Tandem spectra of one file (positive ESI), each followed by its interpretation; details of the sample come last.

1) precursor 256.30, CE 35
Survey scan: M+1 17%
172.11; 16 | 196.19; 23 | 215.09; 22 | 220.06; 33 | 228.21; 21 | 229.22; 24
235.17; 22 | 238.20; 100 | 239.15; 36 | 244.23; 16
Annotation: Ion formula probably C17H38N+. This scan alone may not settle the call. RT = 2226 s

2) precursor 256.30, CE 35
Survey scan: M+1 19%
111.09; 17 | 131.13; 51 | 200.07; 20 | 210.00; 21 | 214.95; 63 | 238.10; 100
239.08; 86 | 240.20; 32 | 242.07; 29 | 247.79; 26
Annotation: Ion formula probably C17H38N+. This scan alone may not settle the call. RT = 2230 s

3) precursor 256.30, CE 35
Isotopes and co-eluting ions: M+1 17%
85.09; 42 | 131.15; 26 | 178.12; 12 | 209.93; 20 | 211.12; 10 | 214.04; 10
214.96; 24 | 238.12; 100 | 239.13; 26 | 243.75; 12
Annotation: Ion formula probably C17H38N+. This scan alone may not settle the call. RT = 2233 s

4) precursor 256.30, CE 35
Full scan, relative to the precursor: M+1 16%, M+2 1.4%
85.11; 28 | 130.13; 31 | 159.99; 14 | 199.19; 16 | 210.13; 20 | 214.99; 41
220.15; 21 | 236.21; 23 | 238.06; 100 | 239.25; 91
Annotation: Ion formula probably C17H38N+. This scan alone may not settle the call. RT = 2235 s

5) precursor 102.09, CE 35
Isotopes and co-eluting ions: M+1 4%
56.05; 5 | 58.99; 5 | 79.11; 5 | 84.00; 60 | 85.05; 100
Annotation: Ion formula probably C5H12NO+. RT = 2244 s

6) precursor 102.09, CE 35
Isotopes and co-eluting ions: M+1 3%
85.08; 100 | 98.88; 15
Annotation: Ion formula probably C5H12NO+. This scan alone may not settle the call. RT = 2246 s

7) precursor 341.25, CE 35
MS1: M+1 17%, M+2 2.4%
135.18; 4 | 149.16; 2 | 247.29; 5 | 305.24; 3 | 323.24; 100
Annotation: Ion formula probably C20H37O2S+. This scan alone may not settle the call. Confidence 0.73. RT = 2247 s.
Ranked candidates for C20H36O2S [M+H]+: 0.11 2-[(9Z,12Z)-octadeca-9,12-dienyl]sulfanylacetic acid, CCCCCC=CCC=CCCCCCCCCSCC(=O)O | 0.89 none of these

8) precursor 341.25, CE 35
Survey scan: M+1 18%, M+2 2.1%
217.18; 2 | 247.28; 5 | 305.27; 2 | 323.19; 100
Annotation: Ion formula probably C20H37O2S+. This scan alone may not settle the call. RT = 2250 s

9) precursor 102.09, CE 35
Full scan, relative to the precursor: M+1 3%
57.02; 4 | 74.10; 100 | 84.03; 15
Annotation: Ion formula probably C5H12NO+. Confidence 0.68. RT = 2252 s

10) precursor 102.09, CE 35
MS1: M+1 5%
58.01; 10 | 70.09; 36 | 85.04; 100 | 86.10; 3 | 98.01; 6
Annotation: Ion formula probably C5H12NO+. RT = 2257 s

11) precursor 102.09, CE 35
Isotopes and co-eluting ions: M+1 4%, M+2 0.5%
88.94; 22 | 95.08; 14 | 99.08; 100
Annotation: Ion formula probably C5H12NO+. This scan alone may not settle the call. RT = 2260 s

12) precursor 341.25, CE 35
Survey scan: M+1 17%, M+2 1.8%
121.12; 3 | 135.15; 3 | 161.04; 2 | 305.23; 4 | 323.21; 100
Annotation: Ion formula probably C20H37O2S+. This scan alone may not settle the call. RT = 2261 s

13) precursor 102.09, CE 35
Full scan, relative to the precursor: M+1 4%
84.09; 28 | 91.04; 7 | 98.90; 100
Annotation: Ion formula probably C5H12NO+. This scan alone may not settle the call. RT = 2262 s

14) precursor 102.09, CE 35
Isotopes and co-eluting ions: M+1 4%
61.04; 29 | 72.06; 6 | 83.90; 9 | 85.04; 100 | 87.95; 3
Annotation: Ion formula probably C5H12NO+. This scan alone may not settle the call. RT = 2265 s

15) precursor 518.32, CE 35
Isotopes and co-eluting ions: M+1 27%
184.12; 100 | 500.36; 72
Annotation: Ion formula C26H49NO7P+; adduct and structure open. This scan alone may not settle the call. RT = 2271 s

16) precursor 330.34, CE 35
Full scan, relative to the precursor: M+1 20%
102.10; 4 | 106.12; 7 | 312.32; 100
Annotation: Ion formula probably C20H44NO2+. RT = 2274 s

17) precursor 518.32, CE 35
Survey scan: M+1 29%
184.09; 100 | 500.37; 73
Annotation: Ion formula C26H49NO7P+; adduct and structure open. This scan alone may not settle the call. Confidence 0.95. RT = 2274 s

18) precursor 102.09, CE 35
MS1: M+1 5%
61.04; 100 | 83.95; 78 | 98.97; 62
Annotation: Ion formula probably C5H12NO+. RT = 2278 s

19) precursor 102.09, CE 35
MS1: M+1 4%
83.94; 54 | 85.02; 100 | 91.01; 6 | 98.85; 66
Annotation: Ion formula probably C5H12NO+. This scan alone may not settle the call. RT = 2286 s

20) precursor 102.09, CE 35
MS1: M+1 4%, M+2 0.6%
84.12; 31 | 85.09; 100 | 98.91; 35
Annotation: Ion formula probably C5H12NO+. RT = 2289 s

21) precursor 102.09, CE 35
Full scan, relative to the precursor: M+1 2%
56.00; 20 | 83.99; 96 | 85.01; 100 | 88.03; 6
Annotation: Ion formula probably C5H12NO+. This scan alone may not settle the call. RT = 2294 s

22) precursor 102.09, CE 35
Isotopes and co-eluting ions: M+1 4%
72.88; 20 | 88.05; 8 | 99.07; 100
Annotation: Ion formula probably C5H12NO+. This scan alone may not settle the call. RT = 2297 s

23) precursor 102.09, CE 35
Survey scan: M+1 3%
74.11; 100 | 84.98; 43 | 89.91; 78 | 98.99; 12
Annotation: Ion formula probably C5H12NO+. This scan alone may not settle the call. RT = 2305 s

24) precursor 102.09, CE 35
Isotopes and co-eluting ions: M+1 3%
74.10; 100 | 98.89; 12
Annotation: Ion formula probably C5H12NO+. This scan alone may not settle the call. RT = 2308 s

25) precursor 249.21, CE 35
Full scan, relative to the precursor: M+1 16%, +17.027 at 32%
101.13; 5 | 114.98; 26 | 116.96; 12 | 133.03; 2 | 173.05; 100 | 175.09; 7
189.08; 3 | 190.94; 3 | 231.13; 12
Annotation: Reads as inorganic or metal-containing ion. This scan alone may not settle the call. Confidence 0.78. RT = 2309 s

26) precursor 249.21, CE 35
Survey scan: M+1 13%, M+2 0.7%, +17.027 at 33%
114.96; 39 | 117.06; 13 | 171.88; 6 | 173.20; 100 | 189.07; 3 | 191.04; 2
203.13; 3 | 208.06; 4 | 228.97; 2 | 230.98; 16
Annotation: Reads as inorganic or metal-containing ion. This scan alone may not settle the call. Confidence 0.78. RT = 2311 s

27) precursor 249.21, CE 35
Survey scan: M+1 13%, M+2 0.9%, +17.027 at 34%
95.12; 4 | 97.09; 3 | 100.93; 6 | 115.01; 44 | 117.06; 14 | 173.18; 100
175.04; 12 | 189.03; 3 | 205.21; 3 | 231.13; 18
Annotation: Reads as inorganic or metal-containing ion. This scan alone may not settle the call. Confidence 0.78. RT = 2314 s

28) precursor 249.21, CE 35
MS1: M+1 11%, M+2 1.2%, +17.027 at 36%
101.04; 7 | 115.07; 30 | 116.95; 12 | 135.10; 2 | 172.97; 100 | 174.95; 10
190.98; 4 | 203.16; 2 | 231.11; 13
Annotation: Reads as inorganic or metal-containing ion. This scan alone may not settle the call. Confidence 0.78. RT = 2317 s

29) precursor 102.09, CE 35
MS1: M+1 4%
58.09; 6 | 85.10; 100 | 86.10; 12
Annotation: Ion formula probably C5H12NO+. This scan alone may not settle the call. RT = 2325 s

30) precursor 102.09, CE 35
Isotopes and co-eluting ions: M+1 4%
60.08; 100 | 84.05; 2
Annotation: Ion formula probably C5H12NO+. Confidence 0.68. RT = 2334 s

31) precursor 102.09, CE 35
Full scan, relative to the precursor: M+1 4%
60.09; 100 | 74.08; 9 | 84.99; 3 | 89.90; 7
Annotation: Ion formula probably C5H12NO+. RT = 2337 s

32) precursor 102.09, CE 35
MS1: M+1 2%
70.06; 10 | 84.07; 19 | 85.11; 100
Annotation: Ion formula probably C5H12NO+. This scan alone may not settle the call. RT = 2342 s

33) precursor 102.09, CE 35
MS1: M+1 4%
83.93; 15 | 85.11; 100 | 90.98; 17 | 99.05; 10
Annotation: Ion formula C5H12NO+; adduct and structure open. This scan alone may not settle the call. RT = 2345 s

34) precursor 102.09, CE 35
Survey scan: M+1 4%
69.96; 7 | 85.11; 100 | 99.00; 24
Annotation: Ion formula probably C5H12NO+. This scan alone may not settle the call. RT = 2353 s

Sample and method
Listed for the study as a whole: Physcomitrium patens, blank sample
Mass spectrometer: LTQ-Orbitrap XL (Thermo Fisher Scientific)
Run details: tissue: gametophore; strain: Gransden; organism: Physcomitrium patens
Title: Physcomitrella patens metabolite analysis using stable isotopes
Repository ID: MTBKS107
